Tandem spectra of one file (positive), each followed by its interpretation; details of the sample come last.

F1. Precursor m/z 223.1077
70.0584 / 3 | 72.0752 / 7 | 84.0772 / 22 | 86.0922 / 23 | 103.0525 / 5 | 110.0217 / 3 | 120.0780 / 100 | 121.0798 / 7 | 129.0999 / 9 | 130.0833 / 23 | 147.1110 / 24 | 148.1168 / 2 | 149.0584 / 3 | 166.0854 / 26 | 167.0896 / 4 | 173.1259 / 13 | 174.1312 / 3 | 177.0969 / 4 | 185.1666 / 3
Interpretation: Likely Glycyl-phenylalanine, NCC(=O)NC(Cc1ccccc1)C(=O)O or a close isomer (C11H14N2O3, [M+H]+). This scan alone may not settle the call. Confidence 0.85. tR 89 s.
Ranked candidates for C11H14N2O3 [M+H]+: 85% Glycyl-phenylalanine, NCC(=O)NC(Cc1ccccc1)C(=O)O; 15% other
Peaks: m/z 166.0854 C9H12NO2+ (loss of C2H3NO)

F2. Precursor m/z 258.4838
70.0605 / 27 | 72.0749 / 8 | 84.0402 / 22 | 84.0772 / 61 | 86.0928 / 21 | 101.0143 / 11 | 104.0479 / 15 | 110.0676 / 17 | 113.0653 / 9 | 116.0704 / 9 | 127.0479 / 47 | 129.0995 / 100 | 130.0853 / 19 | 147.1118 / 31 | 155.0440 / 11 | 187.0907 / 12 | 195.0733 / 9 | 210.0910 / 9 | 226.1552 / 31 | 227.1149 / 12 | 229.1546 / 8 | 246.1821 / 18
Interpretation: No confident formula. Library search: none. tR 90 s.

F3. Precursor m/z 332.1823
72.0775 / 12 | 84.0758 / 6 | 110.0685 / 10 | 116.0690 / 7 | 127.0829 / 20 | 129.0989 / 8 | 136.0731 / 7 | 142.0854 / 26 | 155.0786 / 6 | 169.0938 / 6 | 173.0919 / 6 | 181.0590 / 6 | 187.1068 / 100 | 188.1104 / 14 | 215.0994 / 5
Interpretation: Ion formula probably C14H26N3O6+. This spectrum alone may not be enough to confirm it. Confidence 0.77. tR 93 s.
Ranked candidates for C14H25N3O6 [M+H]+: 20% Ile-Ala-Glu, CCC(C)C(N)C(=O)NC(C)C(=O)NC(CCC(=O)O)C(=O)O; 9% Ala-Ile-Glu, CCC(C)C(NC(=O)C(C)N)C(=O)NC(CCC(=O)O)C(=O)O; 71% other
Peaks: m/z 142.0854 C7H12NO2+; m/z 173.0919 C7H13N2O3+; m/z 187.1068 C8H15N2O3+

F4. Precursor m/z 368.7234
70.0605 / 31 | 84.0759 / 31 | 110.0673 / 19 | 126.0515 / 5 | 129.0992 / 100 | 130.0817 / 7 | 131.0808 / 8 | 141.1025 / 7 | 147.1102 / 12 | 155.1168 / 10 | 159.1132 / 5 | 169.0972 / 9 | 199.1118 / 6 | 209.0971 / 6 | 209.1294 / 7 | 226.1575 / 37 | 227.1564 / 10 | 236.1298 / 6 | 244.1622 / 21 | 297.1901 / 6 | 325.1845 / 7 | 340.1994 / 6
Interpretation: By mass alone: 141.1025 C7H13N2O+, 131.0808 C5H11N2O2+. No confident formula. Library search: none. tR 163 s.

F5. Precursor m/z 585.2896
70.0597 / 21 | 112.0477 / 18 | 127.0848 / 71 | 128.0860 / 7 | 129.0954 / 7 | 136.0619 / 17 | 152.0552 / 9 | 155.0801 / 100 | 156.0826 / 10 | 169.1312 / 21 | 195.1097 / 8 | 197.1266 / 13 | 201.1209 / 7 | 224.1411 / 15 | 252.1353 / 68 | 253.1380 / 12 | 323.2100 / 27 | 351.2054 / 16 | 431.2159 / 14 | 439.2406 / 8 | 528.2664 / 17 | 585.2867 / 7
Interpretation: C25H41N6O10+; most likely C25H40N6O10 as [M+H]+. No structure assigned. Confidence 0.74. tR 164 s.
Ranked candidates for C25H40N6O10 [M+H]+: 18% CC(C)C(NC(=O)C1CCCN1C(=O)C1CCCN1C(=O)CN)C(=O)NC(CO)C(=O)NC(CCC(=O)O)C(=O)O (in silico); 82% other
Peaks: m/z 136.0619 C5H6N5+; m/z 152.0552 C4H10NO5+; m/z 155.0801 C5H9N5O+•; m/z 197.1266 C8H15N5O+•; m/z 224.1411 C13H20O3+•; m/z 323.2100 C21H27N2O+; m/z 351.2054 C22H27N2O2+; m/z 431.2159 C23H31N2O6+; m/z 528.2664 C23H38N5O9+ (loss of C2H3NO); m/z 585.2867 C25H41N6O10+ precursor

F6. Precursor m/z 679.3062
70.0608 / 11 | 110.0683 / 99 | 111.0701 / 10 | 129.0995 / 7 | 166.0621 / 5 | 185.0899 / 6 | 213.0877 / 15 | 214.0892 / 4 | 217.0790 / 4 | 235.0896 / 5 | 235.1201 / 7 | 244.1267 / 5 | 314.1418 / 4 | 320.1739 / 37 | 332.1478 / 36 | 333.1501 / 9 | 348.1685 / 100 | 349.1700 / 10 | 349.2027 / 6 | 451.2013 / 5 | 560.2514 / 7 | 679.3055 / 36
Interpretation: Ion formula probably C29H43N8O11+. Confidence 0.65. tR 171 s.
Ranked candidates for C29H42N8O11 [M+H]+: 11% CC(C)C(NC(=O)C1CCC(=O)N1)C(=O)NC(Cc1cnc[nH]1)C(=O)N1CCCC1C(=O)NC(CC(=O)O)C(=O)NC(C(=O)O)C(C)O (in silico); 89% other
Peaks: m/z 213.0877 C10H9N6+; m/z 332.1478 C18H22NO5+; m/z 451.2013 C17H31N4O10+; m/z 679.3055 C29H43N8O11+ precursor

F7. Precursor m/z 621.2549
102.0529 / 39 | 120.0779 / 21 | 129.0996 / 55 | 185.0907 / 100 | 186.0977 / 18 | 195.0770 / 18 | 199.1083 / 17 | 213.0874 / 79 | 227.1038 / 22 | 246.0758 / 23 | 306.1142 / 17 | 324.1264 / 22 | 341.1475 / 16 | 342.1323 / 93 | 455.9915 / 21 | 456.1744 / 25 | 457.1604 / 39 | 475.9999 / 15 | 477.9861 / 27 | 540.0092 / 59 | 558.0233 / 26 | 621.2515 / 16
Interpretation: Tentatively NC(=O)CC(NC(=O)C(CCC(=O)O)NC(=O)C1CCCN1C(=O)C(N)CC(=O)O)C(=O)NC(Cc1ccccc1)C(=O)O or a related isomer (C27H36N6O11, [M+H]+). Class: Polypeptides. Confidence 0.62. tR 193 s.
Ranked candidates for C27H36N6O11 [M+H]+: 62% NC(=O)CC(NC(=O)C(CCC(=O)O)NC(=O)C1CCCN1C(=O)C(N)CC(=O)O)C(=O)NC(Cc1ccccc1)C(=O)O; 38% other
Peaks: m/z 186.0977 C6H12N5O2+; m/z 195.0770 C9H11N2O3+; m/z 199.1083 C9H15N2O3+; m/z 227.1038 C11H11N6+; m/z 306.1142 C7H20N3O10+; m/z 342.1323 C19H20NO5+; m/z 456.1744 C23H26N3O7+; m/z 621.2515 C27H37N6O11+ precursor

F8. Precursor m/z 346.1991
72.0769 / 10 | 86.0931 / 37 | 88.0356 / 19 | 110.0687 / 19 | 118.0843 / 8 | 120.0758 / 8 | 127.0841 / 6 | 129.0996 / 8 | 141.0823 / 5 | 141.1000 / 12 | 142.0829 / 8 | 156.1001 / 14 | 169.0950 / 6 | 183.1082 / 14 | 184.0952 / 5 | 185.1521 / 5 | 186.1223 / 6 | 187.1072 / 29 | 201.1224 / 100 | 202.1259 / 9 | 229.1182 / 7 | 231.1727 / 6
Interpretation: C15H28N3O6+; most likely C15H27N3O6 as [M+H]+. No structure assigned. Confidence 0.97. tR 196 s.
Ranked candidates for C15H27N3O6 [M+H]+: 15% Asp-Ile-Val, CCC(C)C(NC(=O)C(N)CC(=O)O)C(=O)NC(C(=O)O)C(C)C; 12% Asp-Leu-Val, CC(C)CC(NC(=O)C(N)CC(=O)O)C(=O)NC(C(=O)O)C(C)C; 73% other
Peaks: m/z 120.0758 C3H10N3O2+; m/z 187.1072 C8H15N2O3+; m/z 201.1224 C9H17N2O3+; m/z 229.1182 C10H17N2O4+

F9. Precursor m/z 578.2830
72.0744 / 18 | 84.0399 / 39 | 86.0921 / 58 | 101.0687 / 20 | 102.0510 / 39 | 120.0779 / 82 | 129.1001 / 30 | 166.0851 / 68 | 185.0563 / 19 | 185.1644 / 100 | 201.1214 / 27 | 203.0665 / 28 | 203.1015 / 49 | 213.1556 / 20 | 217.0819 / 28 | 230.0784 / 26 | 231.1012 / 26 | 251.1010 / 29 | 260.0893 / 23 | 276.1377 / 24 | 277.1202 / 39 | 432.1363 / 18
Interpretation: No confident formula. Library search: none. tR 211 s.

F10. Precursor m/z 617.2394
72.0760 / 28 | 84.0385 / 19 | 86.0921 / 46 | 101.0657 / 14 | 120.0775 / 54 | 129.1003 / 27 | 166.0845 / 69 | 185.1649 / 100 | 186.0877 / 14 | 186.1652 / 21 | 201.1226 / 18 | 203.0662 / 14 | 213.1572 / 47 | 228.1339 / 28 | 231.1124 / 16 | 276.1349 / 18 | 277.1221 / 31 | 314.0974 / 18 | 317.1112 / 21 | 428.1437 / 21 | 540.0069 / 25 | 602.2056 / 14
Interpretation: No confident formula. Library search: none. tR 212 s.

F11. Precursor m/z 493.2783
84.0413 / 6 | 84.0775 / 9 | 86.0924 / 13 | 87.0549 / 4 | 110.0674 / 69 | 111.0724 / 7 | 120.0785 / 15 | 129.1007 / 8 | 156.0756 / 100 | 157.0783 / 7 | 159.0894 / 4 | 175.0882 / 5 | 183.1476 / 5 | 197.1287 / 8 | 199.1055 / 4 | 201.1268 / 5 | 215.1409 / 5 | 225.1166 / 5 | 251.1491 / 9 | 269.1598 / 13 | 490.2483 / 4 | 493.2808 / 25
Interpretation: Ion formula probably C23H37N6O6+. Confidence 0.54. tR 216 s.
Peaks: m/z 156.0756 C6H10N3O2+; m/z 197.1287 C10H17N2O2+; m/z 201.1268 C14H17O+; m/z 269.1598 C12H21N4O3+; m/z 493.2808 C23H37N6O6+ precursor

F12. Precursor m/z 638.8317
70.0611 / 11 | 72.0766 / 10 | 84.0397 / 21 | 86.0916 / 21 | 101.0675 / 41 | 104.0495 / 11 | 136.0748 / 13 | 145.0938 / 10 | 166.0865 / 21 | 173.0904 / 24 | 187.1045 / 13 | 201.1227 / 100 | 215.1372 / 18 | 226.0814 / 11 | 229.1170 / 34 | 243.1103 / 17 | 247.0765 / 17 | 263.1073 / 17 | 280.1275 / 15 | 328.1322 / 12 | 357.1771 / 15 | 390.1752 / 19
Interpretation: By mass alone: 166.0865 C9H12NO2+, 104.0495 C7H6N+. No confident formula. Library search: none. tR 218 s.

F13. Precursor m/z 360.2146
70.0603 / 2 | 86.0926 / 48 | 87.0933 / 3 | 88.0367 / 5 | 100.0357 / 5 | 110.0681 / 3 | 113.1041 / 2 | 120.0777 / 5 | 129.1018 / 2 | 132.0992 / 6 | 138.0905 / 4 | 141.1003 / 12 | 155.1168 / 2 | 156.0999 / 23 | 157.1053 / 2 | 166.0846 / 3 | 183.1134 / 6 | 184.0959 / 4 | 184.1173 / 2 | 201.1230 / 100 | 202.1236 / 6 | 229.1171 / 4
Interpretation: C16H30N3O6+; most likely C16H29N3O6 as [M+H]+. No structure assigned. This scan alone may not settle the call. Confidence 0.90. tR 226 s.
Peaks: m/z 201.1230 C9H17N2O3+

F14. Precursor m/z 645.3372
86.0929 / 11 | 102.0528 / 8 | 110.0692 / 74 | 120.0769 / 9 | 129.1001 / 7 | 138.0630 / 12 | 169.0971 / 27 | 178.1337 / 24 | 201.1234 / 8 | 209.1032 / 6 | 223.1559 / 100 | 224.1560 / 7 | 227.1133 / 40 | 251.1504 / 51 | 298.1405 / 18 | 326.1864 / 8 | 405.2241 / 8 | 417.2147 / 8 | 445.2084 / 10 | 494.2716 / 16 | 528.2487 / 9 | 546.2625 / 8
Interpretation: Ion formula probably C30H45N8O8+. Confidence 0.52. tR 230 s.
Peaks: m/z 120.0769 C3H10N3O2+; m/z 169.0971 C8H13N2O2+; m/z 178.1337 C10H16N3+; m/z 201.1234 C9H17N2O3+; m/z 209.1032 C9H13N4O2+; m/z 227.1133 C9H15N4O3+; m/z 251.1504 C12H19N4O2+; m/z 326.1864 C19H24N3O2+; m/z 445.2084 C22H29N4O6+

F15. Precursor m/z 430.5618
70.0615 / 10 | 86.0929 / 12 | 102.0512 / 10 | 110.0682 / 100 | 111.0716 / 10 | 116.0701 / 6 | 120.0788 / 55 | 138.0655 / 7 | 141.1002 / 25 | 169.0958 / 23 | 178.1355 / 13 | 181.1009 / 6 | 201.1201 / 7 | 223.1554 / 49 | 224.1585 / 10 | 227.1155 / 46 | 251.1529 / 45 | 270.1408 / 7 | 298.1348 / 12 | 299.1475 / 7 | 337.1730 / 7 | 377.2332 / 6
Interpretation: By mass alone: 138.0655 C6H8N3O+, 116.0701 C5H10NO2+. No confident formula. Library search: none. tR 230 s.

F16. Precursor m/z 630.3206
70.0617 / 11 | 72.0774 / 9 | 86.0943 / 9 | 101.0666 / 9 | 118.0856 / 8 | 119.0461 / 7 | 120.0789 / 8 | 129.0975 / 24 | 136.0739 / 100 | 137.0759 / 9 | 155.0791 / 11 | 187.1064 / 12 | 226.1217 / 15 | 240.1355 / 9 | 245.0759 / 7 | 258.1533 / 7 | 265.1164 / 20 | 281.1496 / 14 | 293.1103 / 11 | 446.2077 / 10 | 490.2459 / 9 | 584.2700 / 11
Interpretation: By mass alone: 118.0856 C5H12NO2+. No confident formula. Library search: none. tR 231 s.

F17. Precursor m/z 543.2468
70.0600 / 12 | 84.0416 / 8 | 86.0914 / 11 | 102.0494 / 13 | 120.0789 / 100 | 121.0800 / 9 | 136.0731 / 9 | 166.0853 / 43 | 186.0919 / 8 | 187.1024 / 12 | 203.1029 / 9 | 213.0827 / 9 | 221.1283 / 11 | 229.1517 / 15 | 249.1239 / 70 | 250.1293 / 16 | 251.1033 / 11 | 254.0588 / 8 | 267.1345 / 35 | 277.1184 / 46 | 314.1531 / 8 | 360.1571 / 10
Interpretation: C27H35N4O8+; most likely C27H34N4O8 as [M+H]+. No structure assigned. Confidence 0.96. tR 232 s.
Ranked candidates for C27H34N4O8 [M+H]+: 16% CC(O)C(NC(=O)C(CCC(=O)O)NC(=O)C(N)Cc1ccccc1)C(=O)NC(Cc1ccccc1)C(=O)O (in silico); 84% other
Peaks: m/z 166.0853 C9H12NO2+; m/z 186.0919 C12H12NO+; m/z 203.1029 C8H15N2O4+; m/z 213.0827 C4H13N4O6+; m/z 221.1283 C12H17N2O2+; m/z 249.1239 C13H17N2O3+; m/z 251.1033 C12H15N2O4+; m/z 267.1345 C13H19N2O4+; m/z 277.1184 C14H17N2O4+; m/z 314.1531 C22H20NO+

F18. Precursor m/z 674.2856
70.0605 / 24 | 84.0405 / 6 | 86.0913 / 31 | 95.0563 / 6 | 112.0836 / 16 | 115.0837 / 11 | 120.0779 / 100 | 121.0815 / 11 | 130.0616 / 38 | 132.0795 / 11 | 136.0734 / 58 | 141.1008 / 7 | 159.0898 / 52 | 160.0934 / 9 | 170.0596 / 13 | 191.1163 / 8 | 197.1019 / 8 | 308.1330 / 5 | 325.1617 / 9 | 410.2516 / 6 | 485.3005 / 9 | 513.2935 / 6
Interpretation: Ion formula probably C32H44N5O9S+. This scan alone may not settle the call. Confidence 0.74. tR 257 s.
Ranked candidates for C32H43N5O9S [M+H]+: 11% CSCCC(N)C(=O)NC(Cc1ccccc1)C(=O)NC(CCC(=O)O)C(=O)NC(C(=O)NC(Cc1ccccc1)C(=O)O)C(C)O (in silico); 89% other
Peaks: m/z 130.0616 C4H8N3O2+; m/z 325.1617 C21H25OS+; m/z 485.3005 C28H41N2O5+

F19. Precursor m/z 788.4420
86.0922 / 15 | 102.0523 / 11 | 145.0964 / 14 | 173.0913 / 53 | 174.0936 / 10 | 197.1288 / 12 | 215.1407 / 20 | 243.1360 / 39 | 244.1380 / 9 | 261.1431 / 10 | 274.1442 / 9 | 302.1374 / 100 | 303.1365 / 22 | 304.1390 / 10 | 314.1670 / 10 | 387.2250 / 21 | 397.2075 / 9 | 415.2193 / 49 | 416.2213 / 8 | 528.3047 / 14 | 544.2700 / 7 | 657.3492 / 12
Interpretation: By mass alone: 173.0913 C7H13N2O3+, 145.0964 C6H13N2O2+. No confident formula. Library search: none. tR 272 s.

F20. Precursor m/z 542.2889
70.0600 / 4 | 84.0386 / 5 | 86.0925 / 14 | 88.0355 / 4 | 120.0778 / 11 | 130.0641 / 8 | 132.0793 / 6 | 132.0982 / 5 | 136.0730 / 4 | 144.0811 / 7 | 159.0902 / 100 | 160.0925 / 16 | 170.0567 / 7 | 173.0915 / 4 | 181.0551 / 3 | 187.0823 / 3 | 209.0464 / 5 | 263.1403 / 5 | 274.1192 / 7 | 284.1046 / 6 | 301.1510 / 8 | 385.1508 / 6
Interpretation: By mass alone: 144.0811 C10H10N+, 130.0641 C9H8N+. No confident formula. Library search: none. tR 273 s.

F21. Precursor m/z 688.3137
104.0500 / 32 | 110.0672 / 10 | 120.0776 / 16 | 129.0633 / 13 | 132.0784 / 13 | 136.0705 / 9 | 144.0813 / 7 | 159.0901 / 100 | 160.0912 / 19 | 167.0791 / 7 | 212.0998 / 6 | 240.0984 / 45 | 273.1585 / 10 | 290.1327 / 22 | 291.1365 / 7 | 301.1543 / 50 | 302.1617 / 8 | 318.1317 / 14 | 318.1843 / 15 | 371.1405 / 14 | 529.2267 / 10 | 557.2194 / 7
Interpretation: By mass alone: 144.0813 C10H10N+, 104.0500 C7H6N+. No confident formula. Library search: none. tR 288 s.

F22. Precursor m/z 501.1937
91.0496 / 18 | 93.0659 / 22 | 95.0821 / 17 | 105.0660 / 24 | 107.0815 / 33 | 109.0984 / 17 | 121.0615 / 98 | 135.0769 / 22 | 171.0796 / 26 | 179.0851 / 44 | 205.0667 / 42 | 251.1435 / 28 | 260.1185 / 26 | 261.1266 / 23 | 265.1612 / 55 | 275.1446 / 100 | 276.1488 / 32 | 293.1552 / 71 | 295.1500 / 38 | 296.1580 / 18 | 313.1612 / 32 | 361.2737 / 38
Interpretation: Likely Fluticasone propionate, CCC(=O)OC1(C(=O)SCF)C(C)CC2C3CC(F)C4=CC(=O)C=CC4(C)C3(F)C(O)CC21C (C25H31F3O5S, [M+H]+). Class: Steroids and steroid derivatives. Confidence 0.84. tR 444 s.
Ranked candidates for C25H31F3O5S [M+H]+: 84% Fluticasone propionate, CCC(=O)OC1(C(=O)SCF)C(C)CC2C3CC(F)C4=CC(=O)C=CC4(C)C3(F)C(O)CC21C; 4% CC1CC2C3CC(F)C4=CC(=O)C=CC4(C)C3(F)C(O)CC2(C)C1(CC(=O)CO)C(=O)SCF; 12% other
Peaks: m/z 171.0796 C12H11O+; m/z 179.0851 C14H11+; m/z 260.1185 C19H16O+•

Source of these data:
Organism or sample type: Homo sapiens
Instrument: maXis
Clinical group: cystic fibrosis
Extract: ethyl acetate and methanol
Method: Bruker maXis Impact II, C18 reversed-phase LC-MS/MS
Material: sputum
Project: Longitudinal CF Sputum Samples
